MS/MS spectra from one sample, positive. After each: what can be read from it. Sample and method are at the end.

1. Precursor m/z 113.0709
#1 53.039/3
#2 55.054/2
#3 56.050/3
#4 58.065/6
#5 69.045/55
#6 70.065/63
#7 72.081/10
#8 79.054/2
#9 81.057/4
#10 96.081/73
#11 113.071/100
Ion C5H9N2O+, likely [M+H]+ of C5H8N2O; structure open. Estimated probability 0.75. RT 595 s.
Peak formulas, by exact mass: 113.071 = precursor; 70.065 = C4H8N+; 69.045 = C3H5N2+; 58.065 = C3H8N+; 56.050 = C3H6N+

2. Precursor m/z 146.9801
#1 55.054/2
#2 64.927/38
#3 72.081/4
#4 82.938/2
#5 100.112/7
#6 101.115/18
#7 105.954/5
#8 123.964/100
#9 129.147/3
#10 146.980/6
Reads as inorganic or metal-containing ion. Estimated probability 0.80. RT 596 s.

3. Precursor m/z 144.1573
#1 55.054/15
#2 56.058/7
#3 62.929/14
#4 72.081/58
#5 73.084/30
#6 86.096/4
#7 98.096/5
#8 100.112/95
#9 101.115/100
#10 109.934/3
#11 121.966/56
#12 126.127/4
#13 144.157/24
The ion is C8H19N2+. The selected precursor is its M+1 isotope peak. RT 599 s.

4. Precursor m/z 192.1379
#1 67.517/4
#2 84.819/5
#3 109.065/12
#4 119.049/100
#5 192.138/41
The ion is C12H18NO+. Estimated probability 1.00. RT 600 s.
Peak formulas, by exact mass: 192.138 = precursor; 119.049 = C8H7O+; 109.065 = C7H9O+

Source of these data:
Species: Mus musculus
MS platform: Q Exactive
Material: liver
Genotype: Baat knockout
Extract: 70% methanol
Study: BAAT knockout mouse metabolome
